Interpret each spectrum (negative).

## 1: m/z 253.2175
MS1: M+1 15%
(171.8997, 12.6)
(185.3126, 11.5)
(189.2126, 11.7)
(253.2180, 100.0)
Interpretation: Ion formula C16H29O2-; adduct and structure open. A better scan would help confirm this. Observed at 9.6 min. Energy setting: 77.

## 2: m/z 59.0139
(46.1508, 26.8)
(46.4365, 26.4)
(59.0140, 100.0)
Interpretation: Ion formula C2H3O2-; adduct and structure open. A better scan would help confirm this. Observed at 9.7 min. Energy setting: 77.

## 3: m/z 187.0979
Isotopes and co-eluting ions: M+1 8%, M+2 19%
(82.8693, 29.1)
(125.0979, 100.0) C8H13O- (loss of CH2O3)
(143.1098, 29.9)
(187.0982, 32.3) precursor
Interpretation: Ion C9H15O4-, likely [M-H]- of C9H16O4; structure open. Class: Fatty Acyls. Observed at 9.7 min. Energy setting: 77.
Structure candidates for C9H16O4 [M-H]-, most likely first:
- Azelaic acid, O=C(O)CCCCCCCC(=O)O (36%)
- something else (64%)

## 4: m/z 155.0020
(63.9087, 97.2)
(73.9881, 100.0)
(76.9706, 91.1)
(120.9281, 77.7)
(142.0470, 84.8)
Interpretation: Tentative composition C3H7O5S-. A better scan would help confirm this. Observed at 9.6 min. Energy setting: 77.

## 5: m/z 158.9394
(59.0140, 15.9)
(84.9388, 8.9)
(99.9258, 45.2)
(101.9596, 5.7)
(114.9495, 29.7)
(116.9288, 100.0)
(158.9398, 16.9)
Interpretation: Likely inorganic or metal-containing ion. Observed at 9.7 min. Energy setting: 77.

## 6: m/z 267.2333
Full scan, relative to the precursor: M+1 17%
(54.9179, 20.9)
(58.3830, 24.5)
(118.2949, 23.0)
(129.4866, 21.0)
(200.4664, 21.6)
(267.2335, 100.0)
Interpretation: Tentative composition C17H31O2-. A better scan would help confirm this. Much of the strong signal is not assigned to this ion. Observed at 9.6 min. Energy setting: 77.

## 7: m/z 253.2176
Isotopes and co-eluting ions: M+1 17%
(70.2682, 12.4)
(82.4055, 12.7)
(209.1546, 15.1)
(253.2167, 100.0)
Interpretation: Ion formula C16H29O2-; adduct and structure open. A better scan would help confirm this. Observed at 9.7 min. Energy setting: 77.

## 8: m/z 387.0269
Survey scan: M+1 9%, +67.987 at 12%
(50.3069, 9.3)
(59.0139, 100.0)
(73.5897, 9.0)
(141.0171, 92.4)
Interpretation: Reads as salt cluster ion (C10H15O10Na4-). Observed at 9.6 min. Energy setting: 77.

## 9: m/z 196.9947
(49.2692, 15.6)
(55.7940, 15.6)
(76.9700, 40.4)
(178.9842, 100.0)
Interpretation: Likely inorganic or metal-containing ion. A better scan would help confirm this. Observed at 9.7 min. Energy setting: 77.

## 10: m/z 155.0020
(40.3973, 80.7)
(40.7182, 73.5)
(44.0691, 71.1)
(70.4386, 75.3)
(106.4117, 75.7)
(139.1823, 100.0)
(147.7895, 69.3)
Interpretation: Tentative composition C3H7O5S-. A better scan would help confirm this. Much of the strong signal is not assigned to this ion. Observed at 9.7 min. Energy setting: 77.

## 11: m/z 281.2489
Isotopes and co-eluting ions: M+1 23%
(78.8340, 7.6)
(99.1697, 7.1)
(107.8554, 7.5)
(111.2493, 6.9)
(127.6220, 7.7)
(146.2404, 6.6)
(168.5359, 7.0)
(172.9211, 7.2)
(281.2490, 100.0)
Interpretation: Ion formula C18H33O2-; adduct and structure open. A better scan would help confirm this. Observed at 9.7 min. Energy setting: 77.

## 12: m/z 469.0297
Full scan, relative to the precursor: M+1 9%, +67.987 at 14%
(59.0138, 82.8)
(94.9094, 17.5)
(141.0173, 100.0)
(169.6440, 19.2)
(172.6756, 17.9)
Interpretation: Reads as salt cluster ion (C12H18O12Na5-). A better scan would help confirm this. Observed at 9.6 min. Energy setting: 77.

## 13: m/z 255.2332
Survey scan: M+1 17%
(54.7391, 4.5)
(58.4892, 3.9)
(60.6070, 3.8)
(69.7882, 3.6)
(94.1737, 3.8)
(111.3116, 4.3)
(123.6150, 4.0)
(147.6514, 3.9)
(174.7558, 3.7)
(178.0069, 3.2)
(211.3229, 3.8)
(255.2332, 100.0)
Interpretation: Tentative composition C16H31O2-. A better scan would help confirm this. Observed at 9.6 min. Energy setting: 77.

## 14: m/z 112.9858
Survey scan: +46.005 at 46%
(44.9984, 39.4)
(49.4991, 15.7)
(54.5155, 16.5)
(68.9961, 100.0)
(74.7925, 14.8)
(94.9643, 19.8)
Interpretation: Ion C2F3O2-, likely [M-H]- of C2HF3O2; structure open. Much of the strong signal is not assigned to this ion. Observed at 9.7 min. Energy setting: 77.

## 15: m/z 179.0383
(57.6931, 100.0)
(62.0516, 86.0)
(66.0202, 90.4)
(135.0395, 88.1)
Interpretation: Tentative composition C6H11O4S-. A better scan would help confirm this. Much of the strong signal is not assigned to this ion. Observed at 9.6 min. Energy setting: 77.

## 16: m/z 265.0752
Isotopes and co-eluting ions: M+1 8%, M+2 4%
(59.0140, 100.0) C2H3O2-
(87.7052, 25.0)
(117.7227, 30.5)
Interpretation: Tentative composition C10H17O6S-. A better scan would help confirm this. Observed at 9.7 min. Energy setting: 77.

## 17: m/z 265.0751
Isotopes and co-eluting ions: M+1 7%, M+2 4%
(50.0786, 16.2)
(53.0502, 17.0)
(59.0140, 100.0) C2H3O2-
(60.7865, 15.1)
(72.8489, 17.6)
(154.3787, 17.2)
(228.6351, 16.8)
Interpretation: Tentative composition C10H17O6S-. Observed at 9.6 min. Energy setting: 77.

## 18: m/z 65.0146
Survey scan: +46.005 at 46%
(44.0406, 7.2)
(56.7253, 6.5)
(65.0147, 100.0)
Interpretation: Ion formula C3HN2-; adduct and structure open. A better scan would help confirm this. Observed at 9.7 min. Energy setting: 77.

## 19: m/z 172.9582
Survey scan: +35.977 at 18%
(40.6266, 7.5)
(65.4819, 8.3)
(76.9702, 28.7) CHO2S- (loss of CH4O3S)
(142.6451, 8.1)
(154.9474, 100.0) C2H3O4S2- (loss of H2O)
(172.9577, 9.8) precursor
Interpretation: Ion formula C2H5O5S2-; adduct and structure open. A better scan would help confirm this. Observed at 9.7 min. Energy setting: 77.

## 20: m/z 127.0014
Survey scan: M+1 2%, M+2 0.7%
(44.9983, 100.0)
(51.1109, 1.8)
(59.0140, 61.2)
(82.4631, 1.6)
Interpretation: Reads as salt cluster ion (C3H4O4Na-). Observed at 9.6 min. Energy setting: 77.

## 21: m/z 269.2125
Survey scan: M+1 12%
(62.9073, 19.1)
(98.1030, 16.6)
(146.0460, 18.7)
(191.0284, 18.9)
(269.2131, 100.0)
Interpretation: Tentative composition C16H29O3-. A better scan would help confirm this. Observed at 9.6 min. Energy setting: 77.

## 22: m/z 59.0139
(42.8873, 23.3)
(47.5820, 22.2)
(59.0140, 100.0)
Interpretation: Ion formula C2H3O2-; adduct and structure open. A better scan would help confirm this. Observed at 9.6 min. Energy setting: 77.

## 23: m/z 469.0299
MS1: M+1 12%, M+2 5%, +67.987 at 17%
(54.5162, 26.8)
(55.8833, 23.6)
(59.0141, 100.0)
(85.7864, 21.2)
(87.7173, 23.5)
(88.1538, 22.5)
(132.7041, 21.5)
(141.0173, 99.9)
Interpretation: Reads as salt cluster ion (C12H18O12Na5-). Observed at 9.7 min. Energy setting: 77.

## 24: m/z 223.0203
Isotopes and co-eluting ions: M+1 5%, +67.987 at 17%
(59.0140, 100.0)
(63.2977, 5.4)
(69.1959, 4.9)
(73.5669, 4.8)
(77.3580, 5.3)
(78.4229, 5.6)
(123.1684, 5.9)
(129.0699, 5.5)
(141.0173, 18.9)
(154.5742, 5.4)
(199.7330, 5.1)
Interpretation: Reads as salt cluster ion (C6H9O6Na2-). A better scan would help confirm this. Observed at 9.6 min. Energy setting: 77.

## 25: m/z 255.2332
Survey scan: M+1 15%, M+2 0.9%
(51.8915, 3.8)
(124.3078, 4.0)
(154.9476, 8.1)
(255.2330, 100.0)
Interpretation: Ion formula C16H31O2-; adduct and structure open. A better scan would help confirm this. Observed at 9.7 min. Energy setting: 77.

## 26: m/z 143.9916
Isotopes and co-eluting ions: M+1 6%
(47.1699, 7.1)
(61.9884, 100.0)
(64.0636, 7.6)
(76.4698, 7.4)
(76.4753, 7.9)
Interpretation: Reads as salt cluster ion (C2H3NO5Na-). A better scan would help confirm this. Observed at 9.6 min. Energy setting: 77.

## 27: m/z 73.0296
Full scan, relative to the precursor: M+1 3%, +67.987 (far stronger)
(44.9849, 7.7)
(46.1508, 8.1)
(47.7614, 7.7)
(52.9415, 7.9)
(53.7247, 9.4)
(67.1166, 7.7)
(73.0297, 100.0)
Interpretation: Ion formula C3H5O2-; adduct and structure open. A better scan would help confirm this. Observed at 9.6 min. Energy setting: 77.

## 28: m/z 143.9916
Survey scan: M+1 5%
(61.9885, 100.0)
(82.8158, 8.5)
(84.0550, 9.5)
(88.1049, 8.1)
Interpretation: Reads as salt cluster ion (C2H3NO5Na-). A better scan would help confirm this. Observed at 9.7 min. Energy setting: 77.

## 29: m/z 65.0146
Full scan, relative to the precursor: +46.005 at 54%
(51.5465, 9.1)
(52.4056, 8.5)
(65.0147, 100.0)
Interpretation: Tentative composition C3HN2-. A better scan would help confirm this. Observed at 9.6 min. Energy setting: 77.

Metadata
Organism or sample type: Escherichia coli
Mass spectrometer: Thermo Orbitrap Exploris 240
Preparation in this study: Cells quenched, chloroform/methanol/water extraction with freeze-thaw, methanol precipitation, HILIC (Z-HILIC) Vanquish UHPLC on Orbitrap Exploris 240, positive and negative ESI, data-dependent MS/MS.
Dose: 4x MIC
Time: 2 h
Strain: clinical isolate
Material: bacterial cell pellet
Title: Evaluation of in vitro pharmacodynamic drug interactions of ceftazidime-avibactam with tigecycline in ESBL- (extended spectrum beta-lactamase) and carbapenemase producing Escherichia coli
